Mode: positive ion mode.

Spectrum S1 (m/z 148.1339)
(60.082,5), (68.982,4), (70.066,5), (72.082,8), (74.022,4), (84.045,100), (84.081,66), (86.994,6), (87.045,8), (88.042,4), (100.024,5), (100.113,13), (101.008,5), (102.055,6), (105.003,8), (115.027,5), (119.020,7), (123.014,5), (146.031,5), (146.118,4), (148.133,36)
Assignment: Best ion formula, uncertain: C7H18NO2+. This spectrum alone may not be enough to confirm it. Retention time: 18 s.

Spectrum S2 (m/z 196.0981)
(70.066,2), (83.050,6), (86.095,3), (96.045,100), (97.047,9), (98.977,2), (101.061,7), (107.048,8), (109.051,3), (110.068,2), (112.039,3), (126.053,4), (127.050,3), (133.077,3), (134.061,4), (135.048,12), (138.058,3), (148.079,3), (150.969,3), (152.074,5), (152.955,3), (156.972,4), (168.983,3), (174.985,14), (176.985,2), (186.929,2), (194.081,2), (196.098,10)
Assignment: Composition C10H14NO3+; not identified further. A better scan would help confirm this. Confidence 0.97. Retention time: 40 s.

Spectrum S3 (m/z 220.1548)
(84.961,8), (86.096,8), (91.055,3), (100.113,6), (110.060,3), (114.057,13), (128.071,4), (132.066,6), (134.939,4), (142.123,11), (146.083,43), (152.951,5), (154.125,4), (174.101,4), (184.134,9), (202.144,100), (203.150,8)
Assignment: Fragment formulas: 202.144 C10H20NO3+, 184.134 C10H18NO2+, 146.083 C6H12NO3+, 142.123 C8H16NO+, 132.066 C5H10NO3+, 86.096 C5H12N+. Tentatively Miglustat, CCCCN1CC(O)C(O)C(O)C1CO (C10H21NO4, [M+H]+). Confidence 0.51. Retention time: 62 s.
Candidates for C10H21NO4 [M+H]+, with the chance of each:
Miglustat, CCCCN1CC(O)C(O)C(O)C1CO, p=0.51
CCCCCN1CC(O)C(O)C(O)C1O (in silico), p=0.04
other, p=0.45

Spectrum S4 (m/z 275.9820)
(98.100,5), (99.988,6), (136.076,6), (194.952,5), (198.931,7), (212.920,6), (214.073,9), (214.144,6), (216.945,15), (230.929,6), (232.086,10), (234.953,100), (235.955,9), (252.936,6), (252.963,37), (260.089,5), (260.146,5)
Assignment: Likely inorganic or metal-containing ion. Confidence 0.80. Retention time: 70 s.

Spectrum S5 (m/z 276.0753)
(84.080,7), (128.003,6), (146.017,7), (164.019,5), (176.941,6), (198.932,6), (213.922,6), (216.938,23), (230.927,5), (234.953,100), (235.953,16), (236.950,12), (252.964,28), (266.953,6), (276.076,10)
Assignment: Likely metal adduct ion. Confidence 0.71. Retention time: 105 s.

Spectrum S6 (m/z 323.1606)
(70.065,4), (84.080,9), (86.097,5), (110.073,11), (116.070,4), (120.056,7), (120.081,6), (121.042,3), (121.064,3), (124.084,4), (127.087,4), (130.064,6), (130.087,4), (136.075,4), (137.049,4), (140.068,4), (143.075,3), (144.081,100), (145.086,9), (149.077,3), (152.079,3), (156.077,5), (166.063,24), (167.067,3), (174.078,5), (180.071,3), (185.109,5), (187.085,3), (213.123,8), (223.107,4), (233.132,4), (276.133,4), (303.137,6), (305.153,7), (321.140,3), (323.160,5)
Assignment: Ranked ion formulas (unconfirmed): C16H23N2O5+ (score 0.63, explains 81%). Top candidate: [M+H]+ of C16H22N2O5. Assuming C16H23N2O5+: assigned ions: 305.153 C16H21N2O4+, 213.123 C10H17N2O3+, 144.081 C10H10N+, 84.080 C5H10N+. Retention time: 158 s.

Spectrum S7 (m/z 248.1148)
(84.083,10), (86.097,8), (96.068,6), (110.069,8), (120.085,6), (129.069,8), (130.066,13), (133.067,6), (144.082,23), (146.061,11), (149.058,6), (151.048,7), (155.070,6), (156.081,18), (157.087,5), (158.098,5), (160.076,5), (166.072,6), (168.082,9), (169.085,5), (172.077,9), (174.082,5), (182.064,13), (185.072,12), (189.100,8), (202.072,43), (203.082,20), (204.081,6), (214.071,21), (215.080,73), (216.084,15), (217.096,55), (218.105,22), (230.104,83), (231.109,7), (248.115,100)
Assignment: Fragments: 230.104 C11H12N5O+, 202.072 C9H8N5O+. Best ion formula, uncertain: C11H14N5O2+. Confidence 0.55. Retention time: 159 s.
Candidates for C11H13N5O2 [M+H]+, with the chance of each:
CC(CO)c1cn2c3nc[nH]c3c(=O)n(C)c2n1 (in silico), p=0.13
other, p=0.87

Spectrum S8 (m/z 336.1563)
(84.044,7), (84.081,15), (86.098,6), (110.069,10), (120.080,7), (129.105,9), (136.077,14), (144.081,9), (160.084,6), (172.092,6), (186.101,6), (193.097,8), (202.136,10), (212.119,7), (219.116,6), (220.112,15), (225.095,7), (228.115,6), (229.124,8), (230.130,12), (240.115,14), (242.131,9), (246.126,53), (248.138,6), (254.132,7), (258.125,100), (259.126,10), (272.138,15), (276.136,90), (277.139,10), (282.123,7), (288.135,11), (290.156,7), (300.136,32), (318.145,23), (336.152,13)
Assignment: Likely formula C16H21N3O5 ([M+H]+, ion C16H22N3O5+). Confidence 0.85. Retention time: 166 s.

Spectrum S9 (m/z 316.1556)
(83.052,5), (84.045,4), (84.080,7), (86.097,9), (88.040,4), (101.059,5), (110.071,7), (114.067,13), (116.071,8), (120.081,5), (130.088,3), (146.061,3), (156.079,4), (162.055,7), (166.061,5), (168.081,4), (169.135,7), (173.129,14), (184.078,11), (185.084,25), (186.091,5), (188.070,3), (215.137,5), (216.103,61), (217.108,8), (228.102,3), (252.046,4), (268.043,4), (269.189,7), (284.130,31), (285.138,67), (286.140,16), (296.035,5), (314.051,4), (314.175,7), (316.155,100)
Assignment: Precursor loses CH4O to 284.130. Small ions: 169.135 C9H17N2O+, 120.081 C8H10N+, 116.071 C5H10NO2+, 88.040 C3H6NO2+, 86.097 C5H12N+, 84.080 C5H10N+, 84.045 C4H6NO+. Retention time: 168 s.

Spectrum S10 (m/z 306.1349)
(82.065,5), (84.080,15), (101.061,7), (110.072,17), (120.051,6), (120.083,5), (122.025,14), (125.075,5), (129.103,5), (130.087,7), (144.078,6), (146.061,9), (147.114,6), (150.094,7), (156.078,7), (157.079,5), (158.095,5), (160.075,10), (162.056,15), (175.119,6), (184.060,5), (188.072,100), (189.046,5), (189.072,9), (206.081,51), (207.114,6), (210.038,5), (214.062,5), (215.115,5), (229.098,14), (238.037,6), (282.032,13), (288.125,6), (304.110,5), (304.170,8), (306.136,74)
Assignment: Likely formula C16H19NO5 ([M+H]+, ion C16H20NO5+). Confidence 0.76. Retention time: 169 s.

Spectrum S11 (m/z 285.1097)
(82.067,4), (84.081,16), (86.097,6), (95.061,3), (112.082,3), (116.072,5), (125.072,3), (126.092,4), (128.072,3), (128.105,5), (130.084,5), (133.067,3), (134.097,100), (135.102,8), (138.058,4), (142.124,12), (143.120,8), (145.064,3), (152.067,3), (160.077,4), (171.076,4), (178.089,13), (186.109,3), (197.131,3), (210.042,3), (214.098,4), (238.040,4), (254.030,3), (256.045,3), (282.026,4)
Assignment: Ranked ion formulas (unconfirmed): C12H17N2O6+ (score 0.40, explains 56%). Small ions: 134.097 C9H12N+, 116.072 C5H10NO2+, 86.097 C5H12N+, 84.081 C5H10N+. Retention time: 173 s.

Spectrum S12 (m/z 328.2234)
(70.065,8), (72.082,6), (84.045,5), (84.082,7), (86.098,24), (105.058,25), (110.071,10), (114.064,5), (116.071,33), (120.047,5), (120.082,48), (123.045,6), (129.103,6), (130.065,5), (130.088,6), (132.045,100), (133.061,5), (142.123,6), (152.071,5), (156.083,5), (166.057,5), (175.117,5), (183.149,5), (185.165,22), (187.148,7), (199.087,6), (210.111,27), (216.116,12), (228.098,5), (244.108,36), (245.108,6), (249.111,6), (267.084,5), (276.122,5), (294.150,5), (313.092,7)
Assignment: Tentatively Leu-Val-Pro, CC(C)CC(N)C(=O)NC(C(=O)N1CCCC1C(=O)O)C(C)C or a related isomer (C16H29N3O4, [M+H]+). Confidence 0.50. Retention time: 181 s.

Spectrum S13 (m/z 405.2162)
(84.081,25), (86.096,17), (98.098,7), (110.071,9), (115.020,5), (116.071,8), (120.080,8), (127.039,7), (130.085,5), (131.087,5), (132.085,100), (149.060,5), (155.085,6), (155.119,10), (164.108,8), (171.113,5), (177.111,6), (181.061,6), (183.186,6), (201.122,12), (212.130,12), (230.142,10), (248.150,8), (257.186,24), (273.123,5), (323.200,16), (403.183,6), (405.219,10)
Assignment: Small ions: 131.087 C10H11+, 116.071 C5H10NO2+, 98.098 C6H12N+, 86.096 C5H12N+, 84.081 C5H10N+. Retention time: 183 s.

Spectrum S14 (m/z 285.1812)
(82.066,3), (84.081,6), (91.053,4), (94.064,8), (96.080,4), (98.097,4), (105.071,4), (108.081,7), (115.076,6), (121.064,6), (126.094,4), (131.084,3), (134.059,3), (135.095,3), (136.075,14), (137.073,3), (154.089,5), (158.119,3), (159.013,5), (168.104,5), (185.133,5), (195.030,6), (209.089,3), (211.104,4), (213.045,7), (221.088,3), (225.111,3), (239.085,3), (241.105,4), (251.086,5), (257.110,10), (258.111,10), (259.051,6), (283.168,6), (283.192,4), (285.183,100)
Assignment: Small ions: 158.119 C8H16NO2+, 108.081 C7H10N+, 105.071 C8H9+, 98.097 C6H12N+, 84.081 C5H10N+, 82.066 C5H8N+. Retention time: 203 s.

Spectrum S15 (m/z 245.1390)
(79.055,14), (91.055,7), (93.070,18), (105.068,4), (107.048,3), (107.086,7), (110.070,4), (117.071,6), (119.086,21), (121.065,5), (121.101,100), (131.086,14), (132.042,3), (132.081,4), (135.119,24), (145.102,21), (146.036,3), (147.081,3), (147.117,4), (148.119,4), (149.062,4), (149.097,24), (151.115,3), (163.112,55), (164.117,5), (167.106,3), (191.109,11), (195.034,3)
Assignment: Likely formula C12H20O5 ([M+H]+, ion C12H21O5+). Confidence 0.88. Retention time: 204 s.

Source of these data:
Organism or sample type: Mus musculus
Mass spectrometer: maXis
Preparation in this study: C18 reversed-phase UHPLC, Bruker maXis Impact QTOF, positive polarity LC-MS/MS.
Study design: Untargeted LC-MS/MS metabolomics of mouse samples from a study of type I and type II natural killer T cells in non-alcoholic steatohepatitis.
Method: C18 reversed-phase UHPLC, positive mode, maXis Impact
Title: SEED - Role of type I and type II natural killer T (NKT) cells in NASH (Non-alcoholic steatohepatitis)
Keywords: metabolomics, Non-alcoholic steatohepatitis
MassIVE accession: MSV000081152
